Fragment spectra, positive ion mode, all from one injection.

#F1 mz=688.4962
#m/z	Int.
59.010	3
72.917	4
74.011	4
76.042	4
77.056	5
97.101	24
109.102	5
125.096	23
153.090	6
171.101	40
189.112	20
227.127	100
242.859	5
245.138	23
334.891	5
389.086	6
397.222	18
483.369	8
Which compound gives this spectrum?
Tentative composition C37H70NO10+. Observed at 13.0 min.
Peak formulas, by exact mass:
483.369: C28H51O6+
245.138: C12H21O5+
227.127: C12H19O4+
189.112: C9H17O4+
171.101: C9H15O3+
153.090: C9H13O2+
125.096: C8H13O+
109.102: C8H13+
97.101: C7H13+

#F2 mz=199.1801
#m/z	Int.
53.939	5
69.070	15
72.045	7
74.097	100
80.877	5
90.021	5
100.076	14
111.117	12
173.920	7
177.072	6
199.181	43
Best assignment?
Tentative composition C11H23N2O+. Observed at 13.1 min.
Peak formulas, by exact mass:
199.181: C11H23N2O+ precursor
111.117: C8H15+
100.076: C5H10NO+
74.097: C4H12N+
72.045: C3H6NO+
69.070: C5H9+
Possible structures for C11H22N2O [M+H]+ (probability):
N-(2,2,6,6-tetramethylpiperidin-4-yl)acetamide, CC(=O)NC1CC(C)(C)NC(C)(C)C1, p=0.14
3-cyclohexyl-1,1-diethylurea, CCN(CC)C(=O)NC1CCCCC1, p=0.05
not listed, p=0.81

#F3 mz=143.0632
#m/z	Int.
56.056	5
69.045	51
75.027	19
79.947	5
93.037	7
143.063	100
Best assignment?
Ion C6H11N2S+, likely [M+H]+ of C6H10N2S; structure open. A better scan would help confirm this. Observed at 13.2 min.
Peak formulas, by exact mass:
143.063: C6H11N2S+ precursor
75.027: C3H7S+
69.045: C3H5N2+
Possible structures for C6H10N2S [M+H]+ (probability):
3-imidazol-1-ylpropane-1-thiol, SCCCn1ccnc1, p=0.21
1-imidazol-1-ylpropane-2-thiol, CC(S)Cn1ccnc1, p=0.06
2-pyrazol-1-ylpropane-2-thiol, CC(C)(S)n1cccn1, p=0.05
not listed, p=0.68

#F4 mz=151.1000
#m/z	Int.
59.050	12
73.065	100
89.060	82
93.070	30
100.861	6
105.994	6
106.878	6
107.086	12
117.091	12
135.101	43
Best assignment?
Small ions: 107.086 C8H11+, 93.070 C7H9+. Observed at 13.3 min.

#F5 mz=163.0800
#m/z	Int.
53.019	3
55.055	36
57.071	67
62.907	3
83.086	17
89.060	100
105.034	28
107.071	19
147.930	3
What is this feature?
Small ions: 89.060 C4H9O2+, 83.086 C6H11+, 57.071 C4H9+, 55.055 C4H7+. Commonly read as 89.060 (polyethylene glycol unit), though other structures fit. Observed at 13.3 min.

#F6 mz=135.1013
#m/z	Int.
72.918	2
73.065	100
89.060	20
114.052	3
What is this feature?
Tentatively 2-(2-Ethoxyethoxy)ethanol, CCOCCOCCO or a related isomer (C6H14O3, [M+H]+). Likely class: Organooxygen compounds. Observed at 13.4 min.
Peak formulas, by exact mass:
89.060: C4H9O2+
73.065: C4H9O+
Possible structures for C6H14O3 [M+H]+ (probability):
2-(2-Ethoxyethoxy)ethanol, CCOCCOCCO, p=0.48
not listed, p=0.52

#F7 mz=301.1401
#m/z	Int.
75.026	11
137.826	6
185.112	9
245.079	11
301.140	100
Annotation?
Tentative composition C16H22NaO4+. Observed at 13.5 min.

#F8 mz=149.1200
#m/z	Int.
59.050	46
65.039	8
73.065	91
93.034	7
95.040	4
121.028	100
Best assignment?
Unknown. Observed at 13.6 min.

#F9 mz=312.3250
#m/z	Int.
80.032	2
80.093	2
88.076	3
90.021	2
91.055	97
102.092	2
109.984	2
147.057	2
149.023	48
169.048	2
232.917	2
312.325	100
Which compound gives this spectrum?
Tentative composition C20H42NO+. Observed at 13.8 min.

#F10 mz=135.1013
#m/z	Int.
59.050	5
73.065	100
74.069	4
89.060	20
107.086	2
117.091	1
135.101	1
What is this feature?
[M+H]+ of C6H14O3, probably 2-(2-Ethoxyethoxy)ethanol, CCOCCOCCO. Likely class: Organooxygen compounds. Observed at 13.9 min.
Peak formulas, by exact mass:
135.101: C6H15O3+ precursor
89.060: C4H9O2+
73.065: C4H9O+ from *CCOCC
59.050: C3H7O+
Possible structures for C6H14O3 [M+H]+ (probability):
2-(2-Ethoxyethoxy)ethanol, CCOCCOCCO, p=0.80
not listed, p=0.20

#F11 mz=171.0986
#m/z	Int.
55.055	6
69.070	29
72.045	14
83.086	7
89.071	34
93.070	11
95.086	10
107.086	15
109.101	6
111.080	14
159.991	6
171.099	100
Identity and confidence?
Unknown. Observed at 14.0 min.

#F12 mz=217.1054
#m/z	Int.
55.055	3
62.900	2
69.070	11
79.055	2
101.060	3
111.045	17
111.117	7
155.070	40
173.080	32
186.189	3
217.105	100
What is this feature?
Candidate ion formulas, none certain: C10H17O5+, score 0.54. Top candidate: [M+H]+ of C10H16O5. Assuming C10H17O5+: fragments: 173.080 C8H13O4+, 155.070 C8H11O3+, 111.117 C8H15+, 111.045 C6H7O2+, 101.060 C5H9O2+, 79.055 C6H7+, 69.070 C5H9+, 55.055 C4H7+. Observed at 14.0 min.

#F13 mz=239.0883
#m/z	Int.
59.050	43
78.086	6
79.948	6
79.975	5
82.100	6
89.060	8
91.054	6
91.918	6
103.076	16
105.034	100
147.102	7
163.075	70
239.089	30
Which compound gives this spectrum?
Tentatively Lactone G (AA-DEG), O=C1CCCCC(=O)OCCOCCO1 (C10H16O5, [M+Na]+). Another ion of the same compound would help confirm this. Observed at 14.1 min.
Peak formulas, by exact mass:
239.089: C10H16NaO5+ precursor
163.075: C10H11O2+
147.102: C7H15O3+
105.034: C7H5O+
103.076: C5H11O2+
91.054: C7H7+
89.060: C4H9O2+
59.050: C3H7O+

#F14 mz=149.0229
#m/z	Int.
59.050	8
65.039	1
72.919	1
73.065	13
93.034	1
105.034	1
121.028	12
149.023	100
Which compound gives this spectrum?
Ion formula C8H5O3+; adduct and structure open. A better scan would help confirm this. Observed at 14.1 min.

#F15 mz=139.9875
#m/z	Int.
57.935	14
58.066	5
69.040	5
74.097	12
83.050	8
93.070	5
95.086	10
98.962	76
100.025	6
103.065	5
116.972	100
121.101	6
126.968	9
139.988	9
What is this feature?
Reads as inorganic or metal-containing ion. Observed at 14.2 min.

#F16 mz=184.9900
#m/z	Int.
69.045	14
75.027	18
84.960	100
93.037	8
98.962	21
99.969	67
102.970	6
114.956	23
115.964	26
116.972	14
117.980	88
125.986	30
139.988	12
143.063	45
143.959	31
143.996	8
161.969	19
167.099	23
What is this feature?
Reads as inorganic or metal-containing ion. Observed at 14.3 min.

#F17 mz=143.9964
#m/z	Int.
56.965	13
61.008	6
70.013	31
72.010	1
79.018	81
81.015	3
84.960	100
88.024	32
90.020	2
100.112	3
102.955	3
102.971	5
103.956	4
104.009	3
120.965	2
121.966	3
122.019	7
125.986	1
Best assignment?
Reads as inorganic or metal-containing ion. A better scan would help confirm this. Observed at 14.3 min.

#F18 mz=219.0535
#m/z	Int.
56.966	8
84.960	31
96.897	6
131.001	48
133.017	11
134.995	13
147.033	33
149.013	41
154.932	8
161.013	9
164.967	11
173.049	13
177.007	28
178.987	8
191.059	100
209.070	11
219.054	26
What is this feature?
Likely calcium adduct ion: CaC7H15O5+. Observed at 14.3 min.

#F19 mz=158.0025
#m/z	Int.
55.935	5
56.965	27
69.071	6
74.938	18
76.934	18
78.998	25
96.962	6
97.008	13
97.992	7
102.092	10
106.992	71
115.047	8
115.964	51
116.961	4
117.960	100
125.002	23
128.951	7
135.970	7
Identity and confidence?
Reads as inorganic or metal-containing ion. A better scan would help confirm this. Observed at 14.4 min.

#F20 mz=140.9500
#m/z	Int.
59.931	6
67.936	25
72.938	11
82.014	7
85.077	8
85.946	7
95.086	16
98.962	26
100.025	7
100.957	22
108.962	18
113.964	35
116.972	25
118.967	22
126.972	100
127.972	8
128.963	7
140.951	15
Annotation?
Reads as inorganic or metal-containing ion. Observed at 14.4 min.

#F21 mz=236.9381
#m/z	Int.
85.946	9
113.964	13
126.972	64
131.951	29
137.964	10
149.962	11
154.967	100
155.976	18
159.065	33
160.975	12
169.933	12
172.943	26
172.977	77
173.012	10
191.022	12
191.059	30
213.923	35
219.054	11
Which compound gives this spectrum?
Reads as inorganic or metal-containing ion. Observed at 14.4 min.

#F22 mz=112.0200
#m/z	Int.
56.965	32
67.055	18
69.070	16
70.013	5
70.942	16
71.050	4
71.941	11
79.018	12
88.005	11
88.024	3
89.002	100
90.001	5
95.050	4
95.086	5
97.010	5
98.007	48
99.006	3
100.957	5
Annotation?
Not annotated. Observed at 14.5 min.

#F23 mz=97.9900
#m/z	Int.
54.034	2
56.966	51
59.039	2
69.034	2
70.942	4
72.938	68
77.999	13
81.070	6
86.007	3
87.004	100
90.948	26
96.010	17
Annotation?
Reads as inorganic or metal-containing ion. A better scan would help confirm this. Observed at 14.5 min.

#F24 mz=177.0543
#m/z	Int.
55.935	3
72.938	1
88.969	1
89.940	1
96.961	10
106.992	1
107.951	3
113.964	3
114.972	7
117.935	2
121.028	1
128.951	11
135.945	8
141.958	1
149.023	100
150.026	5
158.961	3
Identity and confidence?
Tentatively Monoethyl phthalate, CCOC(=O)c1ccccc1C(=O)O (C10H10O4, [M+H-H2O]+). Observed at 14.5 min.
Peak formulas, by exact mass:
149.023: C8H5O3+
Possible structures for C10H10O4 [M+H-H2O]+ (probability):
Monoethyl phthalate, CCOC(=O)c1ccccc1C(=O)O, p=0.52
not listed, p=0.48

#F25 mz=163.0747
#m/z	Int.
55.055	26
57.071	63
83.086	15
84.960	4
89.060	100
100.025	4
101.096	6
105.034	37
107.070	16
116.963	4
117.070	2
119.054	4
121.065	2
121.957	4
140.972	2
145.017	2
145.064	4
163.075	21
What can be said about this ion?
Ion formula C10H11O2+; adduct and structure open. May be an in-source fragment. Observed at 14.5 min.

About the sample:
Organisms in the study include: Bacteria, Fungi
Instrument: Q Exactive Plus
Run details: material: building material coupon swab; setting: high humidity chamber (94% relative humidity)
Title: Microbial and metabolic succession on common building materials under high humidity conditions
Keywords: metabolomics, built environment
